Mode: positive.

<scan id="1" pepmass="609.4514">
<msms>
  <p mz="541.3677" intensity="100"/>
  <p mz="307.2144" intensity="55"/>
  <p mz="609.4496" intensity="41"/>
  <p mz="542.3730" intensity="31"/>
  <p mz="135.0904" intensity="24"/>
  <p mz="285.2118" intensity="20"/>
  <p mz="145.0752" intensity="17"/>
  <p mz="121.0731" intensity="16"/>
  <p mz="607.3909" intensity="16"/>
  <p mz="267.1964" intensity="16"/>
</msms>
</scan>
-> No formula scored well. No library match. It comes off at 8.0 min.

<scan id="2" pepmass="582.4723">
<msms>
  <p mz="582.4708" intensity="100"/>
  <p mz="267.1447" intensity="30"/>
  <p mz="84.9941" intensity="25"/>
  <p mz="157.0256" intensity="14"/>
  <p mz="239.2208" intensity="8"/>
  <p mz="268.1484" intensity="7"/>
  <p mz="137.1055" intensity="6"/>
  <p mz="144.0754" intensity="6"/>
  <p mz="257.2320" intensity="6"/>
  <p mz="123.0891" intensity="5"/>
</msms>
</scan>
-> No formula scored well. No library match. It comes off at 8.1 min.

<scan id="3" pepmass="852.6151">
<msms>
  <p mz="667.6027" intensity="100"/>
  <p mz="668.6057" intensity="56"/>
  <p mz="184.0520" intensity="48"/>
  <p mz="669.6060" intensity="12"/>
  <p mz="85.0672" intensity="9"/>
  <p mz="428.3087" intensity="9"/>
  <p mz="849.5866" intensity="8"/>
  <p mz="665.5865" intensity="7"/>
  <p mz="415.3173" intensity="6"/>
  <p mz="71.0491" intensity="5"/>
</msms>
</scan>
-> Ion formula probably C48H87NO9P+. It comes off at 8.1 min.
Peak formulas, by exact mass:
- 71.0491 C4H7O+
- 667.6027 C45H79O3+

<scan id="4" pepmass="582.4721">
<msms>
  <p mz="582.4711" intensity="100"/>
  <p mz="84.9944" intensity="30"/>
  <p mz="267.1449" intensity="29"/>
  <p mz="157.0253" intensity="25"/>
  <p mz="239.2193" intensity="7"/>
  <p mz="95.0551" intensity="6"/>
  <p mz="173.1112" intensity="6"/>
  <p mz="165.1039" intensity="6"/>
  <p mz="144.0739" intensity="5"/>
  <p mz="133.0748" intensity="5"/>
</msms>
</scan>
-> No formula scored well. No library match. It comes off at 8.1 min.

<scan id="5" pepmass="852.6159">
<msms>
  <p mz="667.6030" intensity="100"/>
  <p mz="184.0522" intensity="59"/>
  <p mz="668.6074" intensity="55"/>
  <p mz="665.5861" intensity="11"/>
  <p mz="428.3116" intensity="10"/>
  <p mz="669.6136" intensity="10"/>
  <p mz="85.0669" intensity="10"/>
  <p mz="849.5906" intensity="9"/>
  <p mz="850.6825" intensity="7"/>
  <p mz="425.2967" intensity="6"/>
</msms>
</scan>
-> Ion formula probably C48H87NO9P+. It comes off at 8.1 min.
Peak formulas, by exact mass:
- 667.6030 C45H79O3+

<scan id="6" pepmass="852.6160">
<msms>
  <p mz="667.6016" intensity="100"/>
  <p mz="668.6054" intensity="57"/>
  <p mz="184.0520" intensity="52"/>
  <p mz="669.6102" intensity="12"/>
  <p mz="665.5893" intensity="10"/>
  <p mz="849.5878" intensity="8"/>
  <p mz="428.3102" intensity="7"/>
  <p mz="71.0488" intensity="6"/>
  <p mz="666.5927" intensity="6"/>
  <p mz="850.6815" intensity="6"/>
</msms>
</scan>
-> Ion formula probably C48H87NO9P+. It comes off at 8.1 min.
Peak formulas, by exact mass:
- 71.0488 C4H7O+
- 666.5927 C41H81NO3P+
- 667.6016 C45H79O3+

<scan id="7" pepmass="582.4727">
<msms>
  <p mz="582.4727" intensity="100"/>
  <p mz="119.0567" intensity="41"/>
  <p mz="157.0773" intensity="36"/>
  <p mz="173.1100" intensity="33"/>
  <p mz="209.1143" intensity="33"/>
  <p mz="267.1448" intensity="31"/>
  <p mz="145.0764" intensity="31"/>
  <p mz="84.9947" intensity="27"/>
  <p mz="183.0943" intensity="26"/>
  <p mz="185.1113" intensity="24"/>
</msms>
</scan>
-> Small ions: 145.0764 C9H9N2+. No formula scored well. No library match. It comes off at 8.1 min.

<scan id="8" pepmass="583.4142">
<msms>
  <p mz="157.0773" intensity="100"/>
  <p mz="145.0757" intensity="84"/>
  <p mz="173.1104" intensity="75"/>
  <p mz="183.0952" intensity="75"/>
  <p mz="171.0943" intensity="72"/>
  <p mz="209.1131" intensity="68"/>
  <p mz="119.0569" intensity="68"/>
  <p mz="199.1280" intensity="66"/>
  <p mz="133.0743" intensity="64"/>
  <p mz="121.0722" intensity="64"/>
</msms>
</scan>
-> Small ions: 145.0757 C9H9N2+. No formula scored well. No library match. It comes off at 8.2 min.

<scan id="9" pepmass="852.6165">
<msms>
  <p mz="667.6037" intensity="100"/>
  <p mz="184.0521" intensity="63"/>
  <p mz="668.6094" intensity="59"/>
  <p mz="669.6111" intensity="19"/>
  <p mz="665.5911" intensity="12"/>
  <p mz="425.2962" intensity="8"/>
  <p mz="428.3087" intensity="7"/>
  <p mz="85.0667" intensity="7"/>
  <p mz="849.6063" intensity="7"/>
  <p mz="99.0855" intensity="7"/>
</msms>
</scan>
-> Ion formula probably C48H87NO9P+. It comes off at 8.2 min.
Peak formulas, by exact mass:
- 667.6037 C45H79O3+
- 668.6094 C41H83NO3P+

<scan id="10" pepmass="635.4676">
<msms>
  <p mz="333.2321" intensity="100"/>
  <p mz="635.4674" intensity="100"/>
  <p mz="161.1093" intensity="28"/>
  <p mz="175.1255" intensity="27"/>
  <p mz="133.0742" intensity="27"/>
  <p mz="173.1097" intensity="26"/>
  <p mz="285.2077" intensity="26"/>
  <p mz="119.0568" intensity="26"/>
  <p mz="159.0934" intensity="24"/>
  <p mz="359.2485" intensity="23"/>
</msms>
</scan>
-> No formula scored well. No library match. It comes off at 8.2 min.

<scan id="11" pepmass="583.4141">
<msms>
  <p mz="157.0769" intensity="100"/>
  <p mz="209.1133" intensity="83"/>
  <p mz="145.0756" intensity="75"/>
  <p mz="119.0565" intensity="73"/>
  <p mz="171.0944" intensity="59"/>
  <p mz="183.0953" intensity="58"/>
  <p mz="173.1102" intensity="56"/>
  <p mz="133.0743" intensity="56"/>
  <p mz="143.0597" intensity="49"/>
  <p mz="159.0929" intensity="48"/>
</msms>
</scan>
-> Small ions: 145.0756 C9H9N2+. No formula scored well. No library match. It comes off at 8.2 min.

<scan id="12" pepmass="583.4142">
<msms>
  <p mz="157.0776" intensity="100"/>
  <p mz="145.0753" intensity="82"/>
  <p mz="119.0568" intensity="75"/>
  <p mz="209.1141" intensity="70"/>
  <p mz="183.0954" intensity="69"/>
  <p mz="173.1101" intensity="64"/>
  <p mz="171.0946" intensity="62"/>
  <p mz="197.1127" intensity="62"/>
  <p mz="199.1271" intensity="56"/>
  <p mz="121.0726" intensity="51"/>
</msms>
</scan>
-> No formula scored well. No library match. It comes off at 8.2 min.

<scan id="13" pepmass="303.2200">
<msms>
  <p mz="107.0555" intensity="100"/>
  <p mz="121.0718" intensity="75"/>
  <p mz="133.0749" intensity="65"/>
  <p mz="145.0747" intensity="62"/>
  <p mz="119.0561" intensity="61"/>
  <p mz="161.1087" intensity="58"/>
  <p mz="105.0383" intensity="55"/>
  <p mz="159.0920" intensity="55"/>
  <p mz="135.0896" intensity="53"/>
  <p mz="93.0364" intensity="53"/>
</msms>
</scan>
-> Small ions: 159.0920 C10H11N2+. Commonly read as 159.0920 (tryptophan immonium), though other structures fit. No formula scored well. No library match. It comes off at 8.3 min.

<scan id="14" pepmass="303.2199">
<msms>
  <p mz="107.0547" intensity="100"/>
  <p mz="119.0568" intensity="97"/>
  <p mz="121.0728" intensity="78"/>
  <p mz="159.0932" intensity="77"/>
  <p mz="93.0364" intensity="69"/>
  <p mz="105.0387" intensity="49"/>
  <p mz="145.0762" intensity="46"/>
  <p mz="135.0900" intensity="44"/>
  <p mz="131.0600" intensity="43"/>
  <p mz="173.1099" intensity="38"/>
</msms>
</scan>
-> Small ions: 145.0762 C9H9N2+. No formula scored well. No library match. It comes off at 8.3 min.

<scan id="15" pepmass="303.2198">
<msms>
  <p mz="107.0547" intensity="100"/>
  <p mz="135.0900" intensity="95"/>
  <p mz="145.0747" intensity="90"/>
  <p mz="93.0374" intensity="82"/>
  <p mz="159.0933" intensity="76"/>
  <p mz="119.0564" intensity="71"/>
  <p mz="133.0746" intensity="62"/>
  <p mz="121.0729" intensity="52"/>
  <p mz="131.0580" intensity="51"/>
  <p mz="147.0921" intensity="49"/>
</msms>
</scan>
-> Small ions: 147.0921 C9H11N2+. No formula scored well. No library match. It comes off at 8.3 min.

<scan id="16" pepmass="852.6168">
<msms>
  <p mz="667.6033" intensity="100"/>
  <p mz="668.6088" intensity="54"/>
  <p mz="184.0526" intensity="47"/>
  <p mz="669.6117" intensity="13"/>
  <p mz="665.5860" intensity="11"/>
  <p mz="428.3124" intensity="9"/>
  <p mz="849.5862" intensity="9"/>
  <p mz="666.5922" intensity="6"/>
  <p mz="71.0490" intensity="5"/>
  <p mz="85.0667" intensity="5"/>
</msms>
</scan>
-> Ion formula probably C48H87NO9P+. It comes off at 8.3 min.
Peak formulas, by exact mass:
- 71.0490 C4H7O+
- 428.3124 C20H47NO6P+
- 667.6033 C45H79O3+
- 668.6088 C41H83NO3P+

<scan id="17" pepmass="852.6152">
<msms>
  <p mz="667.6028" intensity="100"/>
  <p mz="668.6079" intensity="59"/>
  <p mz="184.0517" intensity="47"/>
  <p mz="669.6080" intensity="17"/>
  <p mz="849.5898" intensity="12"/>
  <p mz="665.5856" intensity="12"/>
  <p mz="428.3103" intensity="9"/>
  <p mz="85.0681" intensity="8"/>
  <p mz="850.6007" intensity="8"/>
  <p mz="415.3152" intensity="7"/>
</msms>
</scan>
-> Ion formula probably C48H87NO9P+. It comes off at 8.3 min.
Peak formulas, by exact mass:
- 667.6028 C45H79O3+
- 668.6079 C45H80O3+•

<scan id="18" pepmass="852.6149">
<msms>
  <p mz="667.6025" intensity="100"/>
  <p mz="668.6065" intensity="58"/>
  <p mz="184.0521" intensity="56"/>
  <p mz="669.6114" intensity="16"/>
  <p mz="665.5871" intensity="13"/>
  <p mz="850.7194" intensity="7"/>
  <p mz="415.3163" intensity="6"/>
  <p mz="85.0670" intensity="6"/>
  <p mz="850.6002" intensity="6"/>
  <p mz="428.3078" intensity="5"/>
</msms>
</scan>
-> Ion formula probably C48H87NO9P+. It comes off at 8.4 min.
Peak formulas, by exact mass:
- 665.5871 C45H77O3+
- 667.6025 C45H79O3+

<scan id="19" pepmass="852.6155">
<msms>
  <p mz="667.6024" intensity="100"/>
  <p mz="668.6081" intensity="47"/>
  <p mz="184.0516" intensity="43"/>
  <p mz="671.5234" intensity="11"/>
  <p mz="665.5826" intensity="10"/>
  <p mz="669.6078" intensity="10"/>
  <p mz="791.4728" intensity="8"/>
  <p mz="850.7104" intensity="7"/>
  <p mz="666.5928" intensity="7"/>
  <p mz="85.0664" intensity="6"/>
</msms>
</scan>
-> Ion formula probably C48H87NO9P+. It comes off at 8.4 min.
Peak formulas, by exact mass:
- 665.5826 C38H82O6P+
- 666.5928 C41H81NO3P+
- 667.6024 C45H79O3+

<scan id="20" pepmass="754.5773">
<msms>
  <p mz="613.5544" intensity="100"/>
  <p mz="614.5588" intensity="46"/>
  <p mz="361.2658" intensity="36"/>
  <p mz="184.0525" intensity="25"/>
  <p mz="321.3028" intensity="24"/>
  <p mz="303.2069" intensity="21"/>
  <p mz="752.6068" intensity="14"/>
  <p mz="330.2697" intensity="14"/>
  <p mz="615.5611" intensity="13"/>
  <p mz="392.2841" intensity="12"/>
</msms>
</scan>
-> Ion formula probably C43H81NO7P+. It comes off at 8.6 min.
Peak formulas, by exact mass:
- 613.5544 C41H73O3+

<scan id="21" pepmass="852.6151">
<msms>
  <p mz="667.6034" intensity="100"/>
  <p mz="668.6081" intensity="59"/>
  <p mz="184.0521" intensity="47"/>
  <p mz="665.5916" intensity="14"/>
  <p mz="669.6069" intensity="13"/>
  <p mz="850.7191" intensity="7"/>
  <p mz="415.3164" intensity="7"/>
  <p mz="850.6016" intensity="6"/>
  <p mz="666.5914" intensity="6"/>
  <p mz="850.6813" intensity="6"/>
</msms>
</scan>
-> Ion formula probably C48H87NO9P+. It comes off at 8.6 min.
Peak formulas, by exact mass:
- 667.6034 C45H79O3+
- 668.6081 C41H83NO3P+

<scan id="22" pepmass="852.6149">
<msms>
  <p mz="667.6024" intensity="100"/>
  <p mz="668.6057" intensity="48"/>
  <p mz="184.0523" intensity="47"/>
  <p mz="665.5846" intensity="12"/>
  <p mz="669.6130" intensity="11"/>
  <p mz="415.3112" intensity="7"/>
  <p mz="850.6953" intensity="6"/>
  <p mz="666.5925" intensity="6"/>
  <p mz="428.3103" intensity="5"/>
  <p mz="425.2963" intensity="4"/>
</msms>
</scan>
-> Ion formula probably C48H87NO9P+. It comes off at 8.6 min.
Peak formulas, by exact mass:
- 666.5925 C41H81NO3P+
- 667.6024 C45H79O3+

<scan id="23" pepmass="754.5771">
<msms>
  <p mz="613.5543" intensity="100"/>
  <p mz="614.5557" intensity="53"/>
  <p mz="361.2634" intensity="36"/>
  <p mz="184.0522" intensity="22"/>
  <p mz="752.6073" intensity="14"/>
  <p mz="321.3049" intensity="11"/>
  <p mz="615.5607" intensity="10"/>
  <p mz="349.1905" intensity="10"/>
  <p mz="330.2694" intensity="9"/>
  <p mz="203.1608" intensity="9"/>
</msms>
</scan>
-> Ion formula probably C43H81NO7P+. It comes off at 8.6 min.
Peak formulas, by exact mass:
- 613.5543 C41H73O3+

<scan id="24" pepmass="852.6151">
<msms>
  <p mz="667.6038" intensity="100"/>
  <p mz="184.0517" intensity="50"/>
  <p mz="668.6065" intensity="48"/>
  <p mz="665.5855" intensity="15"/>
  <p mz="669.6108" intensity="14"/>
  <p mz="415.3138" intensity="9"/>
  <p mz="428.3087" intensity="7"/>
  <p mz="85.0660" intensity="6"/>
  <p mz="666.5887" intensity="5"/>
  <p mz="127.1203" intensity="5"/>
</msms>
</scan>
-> Ion formula probably C48H87NO9P+. It comes off at 8.6 min.
Peak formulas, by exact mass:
- 667.6038 C45H79O3+

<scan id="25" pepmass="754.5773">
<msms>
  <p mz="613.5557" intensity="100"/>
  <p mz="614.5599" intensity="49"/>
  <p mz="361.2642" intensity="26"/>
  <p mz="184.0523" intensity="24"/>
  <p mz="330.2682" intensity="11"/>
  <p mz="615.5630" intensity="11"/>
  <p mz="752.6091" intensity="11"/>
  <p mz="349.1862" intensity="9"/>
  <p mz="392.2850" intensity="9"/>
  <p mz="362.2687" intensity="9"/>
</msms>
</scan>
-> Ion formula probably C43H81NO7P+. It comes off at 8.7 min.
Peak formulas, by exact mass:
- 613.5557 C41H73O3+

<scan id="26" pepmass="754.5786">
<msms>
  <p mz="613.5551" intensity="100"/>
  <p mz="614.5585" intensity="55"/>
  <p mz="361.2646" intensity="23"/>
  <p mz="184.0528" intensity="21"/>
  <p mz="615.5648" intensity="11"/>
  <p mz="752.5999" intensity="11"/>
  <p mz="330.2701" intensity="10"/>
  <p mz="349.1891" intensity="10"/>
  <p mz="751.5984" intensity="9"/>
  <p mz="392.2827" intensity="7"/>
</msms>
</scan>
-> Ion formula probably C43H81NO7P+. It comes off at 8.7 min.
Peak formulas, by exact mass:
- 613.5551 C41H73O3+

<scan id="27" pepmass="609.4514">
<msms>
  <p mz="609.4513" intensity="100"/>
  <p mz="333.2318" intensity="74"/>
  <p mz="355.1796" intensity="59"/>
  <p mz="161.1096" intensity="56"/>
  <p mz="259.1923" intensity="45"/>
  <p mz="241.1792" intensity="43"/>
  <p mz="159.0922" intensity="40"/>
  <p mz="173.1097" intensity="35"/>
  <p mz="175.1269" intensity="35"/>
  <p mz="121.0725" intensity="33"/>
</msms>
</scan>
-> Small ions: 159.0922 C10H11N2+. Commonly read as 159.0922 (tryptophan immonium), though other structures fit. No formula scored well. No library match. It comes off at 8.7 min.

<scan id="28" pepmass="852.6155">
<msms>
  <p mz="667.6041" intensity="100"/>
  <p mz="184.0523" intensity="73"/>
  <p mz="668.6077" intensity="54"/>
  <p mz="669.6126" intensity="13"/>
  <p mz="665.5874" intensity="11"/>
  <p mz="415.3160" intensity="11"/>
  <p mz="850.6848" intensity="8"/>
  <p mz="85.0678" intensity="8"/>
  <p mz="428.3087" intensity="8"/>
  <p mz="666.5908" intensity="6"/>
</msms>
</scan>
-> Ion formula probably C48H87NO9P+. It comes off at 8.8 min.
Peak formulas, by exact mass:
- 665.5874 C45H77O3+
- 667.6041 C45H79O3+
- 668.6077 C45H80O3+•

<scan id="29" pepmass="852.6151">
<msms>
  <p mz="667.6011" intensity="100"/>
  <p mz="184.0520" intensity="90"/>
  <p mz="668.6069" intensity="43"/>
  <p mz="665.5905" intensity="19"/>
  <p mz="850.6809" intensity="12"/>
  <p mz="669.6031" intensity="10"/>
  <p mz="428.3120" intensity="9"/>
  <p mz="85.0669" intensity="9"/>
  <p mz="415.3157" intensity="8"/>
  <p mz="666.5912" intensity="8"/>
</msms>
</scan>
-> Ion formula probably C48H87NO9P+. It comes off at 8.8 min.
Peak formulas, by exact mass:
- 428.3120 C20H47NO6P+
- 667.6011 C45H79O3+

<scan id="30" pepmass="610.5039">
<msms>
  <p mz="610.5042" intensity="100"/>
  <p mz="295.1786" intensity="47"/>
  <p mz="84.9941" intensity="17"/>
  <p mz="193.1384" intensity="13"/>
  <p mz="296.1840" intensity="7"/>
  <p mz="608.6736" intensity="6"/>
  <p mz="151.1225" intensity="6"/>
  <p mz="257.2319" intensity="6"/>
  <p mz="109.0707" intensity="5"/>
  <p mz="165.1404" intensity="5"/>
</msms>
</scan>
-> Small ions: 151.1225 C9H15N2+. No formula scored well. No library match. It comes off at 9.0 min.

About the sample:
Sample origin: Sarcophyton glaucum
MS platform: maXis
Preparation in this study: Dried coral extracted with dichloromethane-methanol (1:1); reverse phase C18 LC, ESI positive, maXis QTOF; technical replicates and duplicate injections; internal standard added.
Latitude and longitude as deposited: 7.27 N, 134.53 E
Method: C18 reverse phase, ESI positive, maXis
Extract: dichloromethane-methanol (1:1)
Material: soft coral crude extract
Strain: S. glaucum clade F
Setting: Short Drop-Off
Dataset: Sarcophyton coral samples from Palau
MassIVE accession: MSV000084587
